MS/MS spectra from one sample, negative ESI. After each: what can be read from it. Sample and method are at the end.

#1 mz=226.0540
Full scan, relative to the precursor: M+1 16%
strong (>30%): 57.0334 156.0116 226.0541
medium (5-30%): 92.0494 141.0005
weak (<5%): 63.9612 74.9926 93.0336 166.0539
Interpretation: Tentatively N-(3-oxobutyl)benzenesulfonamide, CC(=O)CCNS(=O)(=O)c1ccccc1 (C10H13NO3S, [M-H]-). Class: Benzene and substituted derivatives. tR 575 s. CE 35.
Structure candidates for C10H13NO3S [M-H]-, most likely first: N-(3-oxobutyl)benzenesulfonamide, CC(=O)CCNS(=O)(=O)c1ccccc1 0.54; CC(C=O)CNS(=O)(=O)c1ccccc1 (in silico) 0.03; none of these 0.43
Peak formulas, by exact mass: m/z 226.0541 precursor; m/z 156.0116 C6H6NO2S- (C4H6O lost); m/z 141.0005 C6H5O2S- (C4H7NO lost); m/z 93.0336 C6H5O-; m/z 92.0494 C6H6N-; m/z 57.0334 C3H5O-

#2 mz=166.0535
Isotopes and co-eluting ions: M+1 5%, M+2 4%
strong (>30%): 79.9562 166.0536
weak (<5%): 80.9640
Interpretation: Likely inorganic or metal-containing ion. This scan alone may not settle the call. tR 561 s. CE 35.

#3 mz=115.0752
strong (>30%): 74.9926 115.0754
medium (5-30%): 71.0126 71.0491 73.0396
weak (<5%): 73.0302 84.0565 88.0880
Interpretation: By mass alone: 73.0396 C2H5N2O-, 73.0302 C3H5O2-, 71.0126 C3H3O2-. tR 594 s. CE 35.

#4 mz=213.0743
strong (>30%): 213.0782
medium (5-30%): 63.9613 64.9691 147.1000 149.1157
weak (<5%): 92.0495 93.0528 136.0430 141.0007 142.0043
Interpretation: By mass alone: 92.0495 C6H6N-. The spectrum may be mixed. tR 580 s. CE 35.

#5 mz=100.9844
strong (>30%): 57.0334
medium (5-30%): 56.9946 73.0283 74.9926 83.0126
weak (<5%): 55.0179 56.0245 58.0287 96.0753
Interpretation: Not annotated. The spectrum may be mixed. tR 589 s. CE 35.

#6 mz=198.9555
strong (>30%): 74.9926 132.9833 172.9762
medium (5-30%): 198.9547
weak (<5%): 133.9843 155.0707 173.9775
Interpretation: Likely inorganic or metal-containing ion. tR 593 s. CE 35.

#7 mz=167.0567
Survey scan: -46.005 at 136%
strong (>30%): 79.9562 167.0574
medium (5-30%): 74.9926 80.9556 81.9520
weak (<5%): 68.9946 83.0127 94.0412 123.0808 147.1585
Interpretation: Likely inorganic or metal-containing ion. tR 587 s. CE 35.

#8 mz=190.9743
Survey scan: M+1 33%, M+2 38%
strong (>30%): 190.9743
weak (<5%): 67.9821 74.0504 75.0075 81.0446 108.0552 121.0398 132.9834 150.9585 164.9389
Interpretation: Likely inorganic or metal-containing ion. This scan alone may not settle the call. tR 569 s. CE 35.

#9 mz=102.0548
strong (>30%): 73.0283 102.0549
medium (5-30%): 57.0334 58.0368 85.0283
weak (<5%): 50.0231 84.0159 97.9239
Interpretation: C4H8NO2-; most likely C4H9NO2 as [M-H]-. No structure assigned. tR 581 s. CE 35.
Structure candidates for C4H9NO2 [M-H]-, most likely first: 3-aminoisobutanoic acid, CC(CN)C(=O)O 0.14; none of these 0.86
Peak formulas, by exact mass: m/z 102.0549 precursor; m/z 85.0283 C4H5O2- (NH3 lost); m/z 73.0283 C3H5O2- (CH3N lost); m/z 57.0334 C3H5O- (CH3NO lost)

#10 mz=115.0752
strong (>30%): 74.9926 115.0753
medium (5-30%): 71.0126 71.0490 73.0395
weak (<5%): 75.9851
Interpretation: By mass alone: 73.0395 C2H5N2O-, 71.0126 C3H3O2-. tR 562 s. CE 35.

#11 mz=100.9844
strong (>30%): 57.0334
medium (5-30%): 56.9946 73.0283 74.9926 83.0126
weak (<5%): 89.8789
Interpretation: Unknown. The spectrum may be mixed. tR 577 s. CE 35.

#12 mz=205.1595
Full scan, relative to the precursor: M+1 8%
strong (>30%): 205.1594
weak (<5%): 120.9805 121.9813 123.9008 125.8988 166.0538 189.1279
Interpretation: Ion formula probably C14H21O-. This scan alone may not settle the call. tR 571 s. CE 35.

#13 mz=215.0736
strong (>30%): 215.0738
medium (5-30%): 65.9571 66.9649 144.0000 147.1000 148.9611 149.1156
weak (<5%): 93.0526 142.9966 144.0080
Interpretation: Unknown. tR 580 s. CE 35.

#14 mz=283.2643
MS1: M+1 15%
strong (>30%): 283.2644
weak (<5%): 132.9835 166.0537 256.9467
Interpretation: Ion formula probably C18H35O2-. tR 578 s. CE 35.

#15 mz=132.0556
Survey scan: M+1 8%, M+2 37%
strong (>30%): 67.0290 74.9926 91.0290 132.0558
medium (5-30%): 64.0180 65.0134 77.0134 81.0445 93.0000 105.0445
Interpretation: Losses from the precursor: HCN to 105.0445. tR 595 s. CE 35.

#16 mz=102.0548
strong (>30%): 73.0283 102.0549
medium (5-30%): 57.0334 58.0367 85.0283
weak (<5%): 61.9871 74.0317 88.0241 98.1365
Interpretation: C4H8NO2-; most likely C4H9NO2 as [M-H]-. No structure assigned. tR 570 s. CE 35.
Structure candidates for C4H9NO2 [M-H]-, most likely first: 3-aminoisobutanoic acid, CC(CN)C(=O)O 0.14; none of these 0.86
Peak formulas, by exact mass: m/z 102.0549 precursor; m/z 85.0283 C4H5O2- (NH3 lost); m/z 73.0283 C3H5O2- (CH3N lost); m/z 57.0334 C3H5O- (CH3NO lost)

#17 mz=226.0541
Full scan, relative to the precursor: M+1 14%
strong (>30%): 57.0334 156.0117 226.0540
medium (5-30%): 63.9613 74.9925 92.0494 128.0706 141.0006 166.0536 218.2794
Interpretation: Tentatively N-(3-oxobutyl)benzenesulfonamide, CC(=O)CCNS(=O)(=O)c1ccccc1 (C10H13NO3S, [M-H]-). Class: Benzene and substituted derivatives. tR 557 s. CE 35.
Structure candidates for C10H13NO3S [M-H]-, most likely first: N-(3-oxobutyl)benzenesulfonamide, CC(=O)CCNS(=O)(=O)c1ccccc1 0.53; CC(C=O)CNS(=O)(=O)c1ccccc1 (in silico) 0.03; none of these 0.44
Peak formulas, by exact mass: m/z 226.0540 precursor; m/z 156.0117 C6H6NO2S- (C4H6O lost); m/z 141.0006 C6H5O2S- (C4H7NO lost); m/z 128.0706 C6H10NO2- (C4H2OS lost); m/z 92.0494 C6H6N-; m/z 57.0334 C3H5O-

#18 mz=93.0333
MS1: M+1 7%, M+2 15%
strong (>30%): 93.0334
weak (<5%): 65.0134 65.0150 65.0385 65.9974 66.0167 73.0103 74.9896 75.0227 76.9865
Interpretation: Losses from the precursor: H2O to 75.0227, CO to 65.0385. tR 551 s. CE 35.

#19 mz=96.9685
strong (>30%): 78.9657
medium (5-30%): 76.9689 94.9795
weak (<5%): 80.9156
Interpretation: Likely inorganic or metal-containing ion. The spectrum may be mixed. tR 589 s. CE 35.

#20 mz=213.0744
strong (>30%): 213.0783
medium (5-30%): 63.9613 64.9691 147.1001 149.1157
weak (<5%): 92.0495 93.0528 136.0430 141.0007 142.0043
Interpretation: By mass alone: 92.0495 C6H6N-. The spectrum may be mixed. tR 569 s. CE 35.

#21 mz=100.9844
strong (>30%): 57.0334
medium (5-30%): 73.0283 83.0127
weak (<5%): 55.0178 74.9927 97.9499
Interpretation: No confident match or formula. The spectrum may be mixed. tR 562 s. CE 35.

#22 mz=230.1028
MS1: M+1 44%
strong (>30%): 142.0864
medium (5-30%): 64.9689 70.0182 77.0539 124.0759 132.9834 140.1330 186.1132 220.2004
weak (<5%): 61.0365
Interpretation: Not annotated. tR 556 s. CE 35.

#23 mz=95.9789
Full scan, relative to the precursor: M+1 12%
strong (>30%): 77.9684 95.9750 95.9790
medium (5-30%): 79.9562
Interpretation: Likely inorganic or metal-containing ion. tR 590 s. CE 35.

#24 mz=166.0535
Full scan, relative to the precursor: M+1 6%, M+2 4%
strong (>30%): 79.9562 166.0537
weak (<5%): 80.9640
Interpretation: Ion formula probably C5H12NO3S-. Class: Organic sulfonic acids and derivatives. tR 549 s. CE 35.
Structure candidates for C5H13NO3S [M-H]-, most likely first: 5-aminopentane-1-sulfonic acid, NCCCCCS(=O)(=O)O 0.24; 2-(propylamino)ethanesulfonic acid, CCCNCCS(=O)(=O)O 0.03; none of these 0.73
Peak formulas, by exact mass: m/z 166.0537 precursor; m/z 80.9640 HO3S- (C5H11N lost)

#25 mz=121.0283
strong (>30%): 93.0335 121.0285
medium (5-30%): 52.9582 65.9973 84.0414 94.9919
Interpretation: Ion formula probably C7H5O2-. This scan alone may not settle the call. tR 596 s. CE 35.

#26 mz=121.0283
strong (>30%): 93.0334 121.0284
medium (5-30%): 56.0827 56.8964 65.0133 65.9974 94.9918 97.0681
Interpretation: Ion formula probably C7H5O2-. This scan alone may not settle the call. tR 585 s. CE 35.

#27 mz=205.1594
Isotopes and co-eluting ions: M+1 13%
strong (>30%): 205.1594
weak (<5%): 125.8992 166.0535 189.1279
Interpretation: Ion formula probably C14H21O-. This scan alone may not settle the call. tR 560 s. CE 35.

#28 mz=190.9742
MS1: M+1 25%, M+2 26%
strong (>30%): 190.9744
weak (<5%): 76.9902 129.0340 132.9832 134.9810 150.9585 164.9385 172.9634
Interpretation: Likely inorganic or metal-containing ion. tR 595 s. CE 35.

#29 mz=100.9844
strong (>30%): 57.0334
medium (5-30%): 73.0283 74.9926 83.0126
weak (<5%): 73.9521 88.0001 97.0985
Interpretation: No confident match or formula. The spectrum may be mixed. tR 551 s. CE 35.

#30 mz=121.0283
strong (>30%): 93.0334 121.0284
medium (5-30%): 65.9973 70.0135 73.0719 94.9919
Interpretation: Losses from the precursor: CO to 93.0334. Ranked ion formulas (unconfirmed): C7H5O2-, score 0.61. If right, neutral C7H6O2, [M-H]-. The spectrum may be mixed. tR 548 s. CE 35.

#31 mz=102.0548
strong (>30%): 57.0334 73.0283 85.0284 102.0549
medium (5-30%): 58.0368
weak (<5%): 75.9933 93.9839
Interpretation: C4H8NO2-; most likely C4H9NO2 as [M-H]-. No structure assigned. tR 592 s. CE 35.
Structure candidates for C4H9NO2 [M-H]-, most likely first: 3-aminoisobutanoic acid, CC(CN)C(=O)O 0.14; none of these 0.86
Peak formulas, by exact mass: m/z 102.0549 precursor; m/z 85.0284 C4H5O2- (NH3 lost); m/z 73.0283 C3H5O2- (CH3N lost); m/z 57.0334 C3H5O- (CH3NO lost)

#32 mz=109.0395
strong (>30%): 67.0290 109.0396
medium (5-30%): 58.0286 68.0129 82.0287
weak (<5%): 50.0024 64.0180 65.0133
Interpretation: Losses from the precursor: HCN to 82.0287, C2H2O to 67.0290. By mass alone: 68.0129 C3H2NO-, 67.0290 C3H3N2-. tR 597 s. CE 35.

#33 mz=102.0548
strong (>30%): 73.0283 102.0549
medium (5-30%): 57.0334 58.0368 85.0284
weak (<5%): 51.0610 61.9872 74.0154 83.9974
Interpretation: C4H8NO2-; most likely C4H9NO2 as [M-H]-. No structure assigned. The spectrum may be mixed. tR 555 s. CE 35.
Structure candidates for C4H9NO2 [M-H]-, most likely first: 3-aminoisobutanoic acid, CC(CN)C(=O)O 0.14; none of these 0.86
Peak formulas, by exact mass: m/z 102.0549 precursor; m/z 85.0284 C4H5O2- (NH3 lost); m/z 73.0283 C3H5O2- (CH3N lost); m/z 57.0334 C3H5O- (CH3NO lost)

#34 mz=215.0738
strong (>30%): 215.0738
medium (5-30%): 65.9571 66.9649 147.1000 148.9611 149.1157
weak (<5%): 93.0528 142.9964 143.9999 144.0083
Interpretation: Unassigned. tR 557 s. CE 35.

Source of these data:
Acquired on: Q Exactive
Preparation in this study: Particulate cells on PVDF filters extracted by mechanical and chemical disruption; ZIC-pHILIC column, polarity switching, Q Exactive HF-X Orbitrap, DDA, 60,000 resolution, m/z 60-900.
Material: standard mix of compounds in water
Run type: standard
Method: HILIC negative mode DDA
Run details: sample source: Standards; chromatography: HILIC; SeQuant ZIC- pHILIC (150 x 2.1mm,5um)
Project: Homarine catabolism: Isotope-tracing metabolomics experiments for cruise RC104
